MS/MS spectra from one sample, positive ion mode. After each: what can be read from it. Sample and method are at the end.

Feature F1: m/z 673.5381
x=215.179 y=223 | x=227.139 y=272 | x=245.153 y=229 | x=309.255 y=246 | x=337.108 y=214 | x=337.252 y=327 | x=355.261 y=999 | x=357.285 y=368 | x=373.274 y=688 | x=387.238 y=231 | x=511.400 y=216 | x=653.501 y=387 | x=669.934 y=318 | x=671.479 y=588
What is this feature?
Best ion formula, uncertain: C42H73O6+. tR 8.7 min.

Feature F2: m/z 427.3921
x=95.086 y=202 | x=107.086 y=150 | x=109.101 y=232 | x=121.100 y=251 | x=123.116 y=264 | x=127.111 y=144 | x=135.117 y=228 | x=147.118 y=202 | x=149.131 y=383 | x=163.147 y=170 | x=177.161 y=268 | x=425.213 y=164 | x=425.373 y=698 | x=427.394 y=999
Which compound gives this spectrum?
The ion is C30H51O+. tR 8.7 min.

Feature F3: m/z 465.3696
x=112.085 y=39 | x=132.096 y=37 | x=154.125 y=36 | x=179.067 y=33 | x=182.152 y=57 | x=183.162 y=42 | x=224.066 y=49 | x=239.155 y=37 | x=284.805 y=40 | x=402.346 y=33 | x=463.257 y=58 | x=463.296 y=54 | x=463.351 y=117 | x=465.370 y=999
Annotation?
Best ion formula, uncertain: C30H50NaO2+. A better scan would help confirm this. tR 8.6 min.

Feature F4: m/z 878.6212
x=252.268 y=184 C17H34N+ | x=264.268 y=999 C18H34N+ | x=265.276 y=149 | x=282.279 y=162 C18H36NO+ | x=451.354 y=600 C31H47O2+ | x=452.354 y=171 C23H50NO7+ | x=469.367 y=144 C31H49O3+ | x=518.496 y=415 | x=519.500 y=143 | x=536.504 y=491 C34H66NO3+ | x=537.508 y=168 | x=554.517 y=157 | x=860.603 y=225 C46H86NO13+ (loss of H2O) | x=861.617 y=159 C46H87NO13+•
Best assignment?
Tentatively the lipid Hex2Cer 34:1;O3 (C46H87NO14, [M+H]+). Confidence 0.84. tR 8.5 min.

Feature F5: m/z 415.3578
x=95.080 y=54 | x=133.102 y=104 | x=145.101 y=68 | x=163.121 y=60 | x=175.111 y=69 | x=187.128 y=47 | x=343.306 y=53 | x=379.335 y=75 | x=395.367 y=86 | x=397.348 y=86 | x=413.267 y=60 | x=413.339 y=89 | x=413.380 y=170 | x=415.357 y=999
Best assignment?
The ion is C28H47O2+. A better scan would help confirm this. tR 8.3 min.

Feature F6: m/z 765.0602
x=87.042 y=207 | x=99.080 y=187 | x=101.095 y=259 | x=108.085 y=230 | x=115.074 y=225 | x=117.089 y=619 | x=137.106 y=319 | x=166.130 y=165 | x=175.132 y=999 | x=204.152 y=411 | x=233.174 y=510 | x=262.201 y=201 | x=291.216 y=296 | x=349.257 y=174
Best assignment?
By mass alone: 137.106 C8H13N2+, 99.080 C6H11O+. tR 8.6 min.

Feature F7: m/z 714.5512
x=233.223 y=89 | x=245.228 y=74 | x=250.251 y=145 C17H32N+ | x=251.261 y=68 | x=262.251 y=999 C18H32N+ | x=263.255 y=159 | x=516.474 y=184 C34H62NO2+ (loss of C6H14O7) | x=517.477 y=85 | x=534.485 y=446 C34H64NO3+ (loss of C6H12O6) | x=535.493 y=147 | x=536.493 y=76 | x=696.540 y=628 C40H74NO8+ (loss of H2O) | x=697.534 y=195 | x=697.597 y=69
Identity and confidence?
Tentatively the lipid HexCer 34:2;O3 (C40H75NO9, [M+H]+). Confidence 0.59. tR 8.5 min.

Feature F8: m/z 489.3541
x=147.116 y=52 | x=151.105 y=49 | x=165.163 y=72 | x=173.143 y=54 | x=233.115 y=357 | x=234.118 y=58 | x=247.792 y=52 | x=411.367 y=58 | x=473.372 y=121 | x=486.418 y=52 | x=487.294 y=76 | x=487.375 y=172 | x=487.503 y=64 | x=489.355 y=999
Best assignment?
Best ion formula, uncertain: C30H49O5+. A better scan would help confirm this. tR 8.3 min.

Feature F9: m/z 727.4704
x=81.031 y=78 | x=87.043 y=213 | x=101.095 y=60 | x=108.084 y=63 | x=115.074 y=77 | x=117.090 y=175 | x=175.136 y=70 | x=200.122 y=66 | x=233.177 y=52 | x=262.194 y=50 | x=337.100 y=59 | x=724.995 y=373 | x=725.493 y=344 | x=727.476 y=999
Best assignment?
By mass alone: 87.043 C4H7O2+. tR 8.6 min.

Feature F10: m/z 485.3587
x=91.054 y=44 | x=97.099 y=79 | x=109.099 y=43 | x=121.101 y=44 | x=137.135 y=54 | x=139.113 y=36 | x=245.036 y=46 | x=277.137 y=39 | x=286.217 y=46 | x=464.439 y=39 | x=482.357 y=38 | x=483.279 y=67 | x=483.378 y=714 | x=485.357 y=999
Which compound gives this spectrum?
Best ion formula, uncertain: C29H50NaO4+. Another ion of the same compound would help confirm this. tR 8.5 min.

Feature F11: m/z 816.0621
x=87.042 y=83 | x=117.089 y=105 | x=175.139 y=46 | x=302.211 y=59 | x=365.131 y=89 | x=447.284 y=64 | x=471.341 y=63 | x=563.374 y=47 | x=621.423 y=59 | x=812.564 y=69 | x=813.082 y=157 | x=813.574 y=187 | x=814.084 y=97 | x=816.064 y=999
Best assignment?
Unassigned. tR 8.7 min.

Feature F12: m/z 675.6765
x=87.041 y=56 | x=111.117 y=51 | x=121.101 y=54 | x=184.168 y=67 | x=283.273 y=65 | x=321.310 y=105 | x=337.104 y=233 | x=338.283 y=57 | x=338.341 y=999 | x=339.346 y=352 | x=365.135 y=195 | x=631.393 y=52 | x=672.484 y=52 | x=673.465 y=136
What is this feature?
Best ion formula, uncertain: C44H87N2O2+. tR 8.4 min.

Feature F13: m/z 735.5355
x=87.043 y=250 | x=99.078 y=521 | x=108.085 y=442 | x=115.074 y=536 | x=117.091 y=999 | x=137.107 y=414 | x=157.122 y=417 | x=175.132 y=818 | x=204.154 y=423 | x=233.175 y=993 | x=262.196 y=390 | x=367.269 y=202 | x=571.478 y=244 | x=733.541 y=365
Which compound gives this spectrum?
By mass alone: 157.122 C9H17O2+, 137.107 C8H13N2+, 87.043 C4H7O2+. tR 8.4 min.

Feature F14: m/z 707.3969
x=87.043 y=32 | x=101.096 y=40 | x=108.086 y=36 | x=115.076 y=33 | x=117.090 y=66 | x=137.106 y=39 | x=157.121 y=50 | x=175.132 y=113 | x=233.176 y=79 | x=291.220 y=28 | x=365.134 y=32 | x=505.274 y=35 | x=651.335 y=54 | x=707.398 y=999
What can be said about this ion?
Losses from the precursor: C4H8 to 651.335. By mass alone: 137.106 C8H13N2+, 101.096 C6H13O+, 87.043 C4H7O2+. tR 8.3 min.

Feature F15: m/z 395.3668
x=81.069 y=93 | x=95.084 y=34 C7H11+ | x=97.099 y=33 | x=119.085 y=43 C9H11+ | x=131.085 y=37 C10H11+ | x=133.100 y=104 C10H13+ | x=145.100 y=160 C11H13+ | x=147.116 y=61 C11H15+ | x=157.101 y=35 C12H13+ | x=159.116 y=135 C12H15+ | x=161.131 y=36 C12H17+ | x=173.132 y=52 C13H17+ | x=241.195 y=35 C18H25+ (loss of C11H22) | x=395.367 y=999 C29H47+ precursor
What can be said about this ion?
Best ion formula, uncertain: C29H47+. Likely class: Steroids and steroid derivatives. Confidence 0.88. tR 8.4 min.
Structure candidates, most likely first: Ikshusterol, CCC(CCC(C)C1CCC2C3C(O)C=C4CC(O)CCC4(C)C3CCC12C)C(C)C as [M+H-2H2O]+, p=0.19 | Stigmast-4-ene-3,6-diol, CCC(CCC(C)C1CCC2C3CC(O)C4=CC(O)CCC4(C)C3CCC12C)C(C)C as [M+H-2H2O]+, p=0.04 | CCC(CCC(C)C1CCC2C3C=CC4=CC=CCC4(C)C3CCC12C)C(C)C as [M+H]+, p=0.04 | none of these, p=0.73

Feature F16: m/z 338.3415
x=81.069 y=21 C6H9+ | x=83.084 y=45 | x=95.084 y=22 | x=97.100 y=49 C7H13+ | x=100.074 y=26 | x=111.116 y=23 C8H15+ | x=114.091 y=22 C6H12NO+ | x=128.106 y=25 C7H14NO+ | x=135.116 y=27 C10H15+ | x=142.122 y=21 C8H16NO+ (loss of C14H28) | x=303.305 y=60 C22H39+ (loss of H2O + NH3) | x=321.315 y=164 C22H41O+ (loss of NH3) | x=322.317 y=37 | x=338.342 y=999 C22H44NO+ precursor
Best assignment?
Tentatively the lipid FA 22:1 amide (C22H43NO, [M+H]+). Confidence 0.51. tR 8.3 min.

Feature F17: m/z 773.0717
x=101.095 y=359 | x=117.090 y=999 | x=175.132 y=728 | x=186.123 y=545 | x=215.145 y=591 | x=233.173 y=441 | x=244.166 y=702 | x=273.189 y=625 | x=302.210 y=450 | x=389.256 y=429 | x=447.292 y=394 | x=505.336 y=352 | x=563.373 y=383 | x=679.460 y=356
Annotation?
No annotation. tR 8.6 min.

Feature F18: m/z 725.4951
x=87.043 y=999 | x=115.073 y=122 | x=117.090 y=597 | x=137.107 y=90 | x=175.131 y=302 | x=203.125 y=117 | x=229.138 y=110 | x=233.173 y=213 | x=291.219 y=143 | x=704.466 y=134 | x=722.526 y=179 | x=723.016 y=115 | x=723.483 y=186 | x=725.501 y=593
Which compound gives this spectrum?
By mass alone: 137.107 C8H13N2+, 87.043 C4H7O2+. tR 8.6 min.

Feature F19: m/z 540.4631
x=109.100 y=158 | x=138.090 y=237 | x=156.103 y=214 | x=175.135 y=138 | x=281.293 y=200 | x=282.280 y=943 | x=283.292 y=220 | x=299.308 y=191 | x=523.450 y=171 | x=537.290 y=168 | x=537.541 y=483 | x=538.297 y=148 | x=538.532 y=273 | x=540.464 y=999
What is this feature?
Not annotated. tR 8.5 min.

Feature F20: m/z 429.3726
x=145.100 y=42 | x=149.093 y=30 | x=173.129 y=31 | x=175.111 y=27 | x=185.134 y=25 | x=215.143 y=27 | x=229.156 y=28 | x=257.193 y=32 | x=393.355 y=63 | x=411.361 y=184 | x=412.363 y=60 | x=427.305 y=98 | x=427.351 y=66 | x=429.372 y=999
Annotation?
The ion is C29H49O2+. tR 8.5 min.

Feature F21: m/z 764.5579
x=99.080 y=335 C6H11O+ | x=101.094 y=289 | x=108.084 y=594 | x=115.075 y=304 C6H11O2+ | x=117.091 y=999 C6H13O2+ | x=137.105 y=298 | x=157.123 y=320 | x=175.132 y=854 C9H19O3+ | x=204.154 y=587 | x=233.176 y=927 C15H23NO+• | x=262.195 y=385 | x=291.217 y=302 | x=349.253 y=252 | x=762.545 y=197
What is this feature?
Tentatively the lipid PC 36:4 (C44H80NO8P, [M+H-H2O]+). A better scan would help confirm this. Confidence 0.68. tR 8.6 min.

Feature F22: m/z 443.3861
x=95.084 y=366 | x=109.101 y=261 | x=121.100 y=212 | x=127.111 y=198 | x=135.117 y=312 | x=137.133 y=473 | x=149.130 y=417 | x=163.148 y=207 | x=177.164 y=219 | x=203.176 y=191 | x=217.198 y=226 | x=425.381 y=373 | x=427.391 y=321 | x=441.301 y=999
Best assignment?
The ion is C30H51O2+. A better scan would help confirm this. tR 8.7 min.

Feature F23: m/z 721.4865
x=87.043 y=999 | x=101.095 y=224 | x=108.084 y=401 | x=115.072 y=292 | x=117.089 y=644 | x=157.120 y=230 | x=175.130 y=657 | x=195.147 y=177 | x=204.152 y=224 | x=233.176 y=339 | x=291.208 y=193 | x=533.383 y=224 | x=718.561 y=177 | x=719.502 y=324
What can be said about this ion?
Best ion formula, uncertain: C39H70NaO10+. A better scan would help confirm this. tR 8.6 min.

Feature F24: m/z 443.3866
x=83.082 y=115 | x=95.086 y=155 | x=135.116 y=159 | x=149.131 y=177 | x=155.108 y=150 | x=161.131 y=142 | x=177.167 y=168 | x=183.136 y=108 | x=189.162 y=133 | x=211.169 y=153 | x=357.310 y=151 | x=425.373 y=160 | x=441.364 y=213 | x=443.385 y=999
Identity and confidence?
The ion is C30H51O2+. A better scan would help confirm this. tR 8.3 min.

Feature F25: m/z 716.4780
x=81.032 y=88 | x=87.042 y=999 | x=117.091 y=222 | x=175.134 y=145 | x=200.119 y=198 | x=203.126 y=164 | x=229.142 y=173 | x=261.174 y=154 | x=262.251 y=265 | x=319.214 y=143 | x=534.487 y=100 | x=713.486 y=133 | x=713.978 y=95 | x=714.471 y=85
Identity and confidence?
By mass alone: 117.091 C6H13O2+. tR 8.6 min.

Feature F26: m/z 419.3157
x=85.101 y=338 C6H13+ | x=86.106 y=43 | x=109.099 y=49 | x=127.146 y=456 | x=128.154 y=153 | x=129.172 y=42 | x=137.094 y=133 | x=149.022 y=999 C8H5O3+ | x=150.027 y=49 | x=167.032 y=116 C8H7O4+ | x=293.176 y=85 | x=337.113 y=44 | x=417.241 y=58 | x=417.328 y=49
What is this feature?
C26H43O4+; most likely C26H42O4 as [M+H]+. No structure assigned. Likely class: Benzene and substituted derivatives. A better scan would help confirm this. Confidence 0.81. tR 8.7 min.
Structure candidates for C26H42O4 [M+H]+, most likely first: Diisononyl phthalate, CC(C)CCCCCCOC(=O)c1ccccc1C(=O)OCCCCCCC(C)C, p=0.23 | bis(4,5-dimethylheptyl) benzene-1,2-dicarboxylate, CCC(C)C(C)CCCOC(=O)c1ccccc1C(=O)OCCCC(C)C(C)CC, p=0.04 | CCCC(C)(C)CCCOC(=O)c1ccccc1C(=O)OCCCC(C)CC(C)C, p=0.03 | Bis(3,5,5-trimethylhexyl) phthalate, CC(CCOC(=O)c1ccccc1C(=O)OCCC(C)CC(C)(C)C)CC(C)(C)C, p=0.03 | none of these, p=0.67

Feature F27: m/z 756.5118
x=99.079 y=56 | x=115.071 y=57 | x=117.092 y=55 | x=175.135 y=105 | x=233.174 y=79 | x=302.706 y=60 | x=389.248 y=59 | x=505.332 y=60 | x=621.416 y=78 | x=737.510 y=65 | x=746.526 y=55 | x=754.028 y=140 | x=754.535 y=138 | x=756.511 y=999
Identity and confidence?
Best ion formula, uncertain: C41H75NO9P+. A better scan would help confirm this. tR 8.5 min.

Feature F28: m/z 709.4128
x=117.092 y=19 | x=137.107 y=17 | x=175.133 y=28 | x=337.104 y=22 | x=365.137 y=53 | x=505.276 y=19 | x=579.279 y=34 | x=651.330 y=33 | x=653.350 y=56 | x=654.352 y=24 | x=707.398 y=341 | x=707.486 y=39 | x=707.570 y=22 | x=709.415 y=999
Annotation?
Losses from the precursor: C4H8 to 653.350. By mass alone: 137.107 C8H13N2+. tR 8.3 min.

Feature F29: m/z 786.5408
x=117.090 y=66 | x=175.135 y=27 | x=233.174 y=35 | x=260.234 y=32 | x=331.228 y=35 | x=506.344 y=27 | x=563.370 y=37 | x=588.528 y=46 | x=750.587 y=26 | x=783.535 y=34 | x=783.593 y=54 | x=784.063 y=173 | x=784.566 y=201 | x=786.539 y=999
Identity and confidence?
Best ion formula, uncertain: C46H77NO7P+. A better scan would help confirm this. tR 8.5 min.

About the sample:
Organism or sample type: Homo sapiens
MS platform: maXis
Study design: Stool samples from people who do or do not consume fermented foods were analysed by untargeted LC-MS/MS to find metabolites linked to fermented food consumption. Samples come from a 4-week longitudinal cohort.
Material: feces
Data set: Danone fermentation study
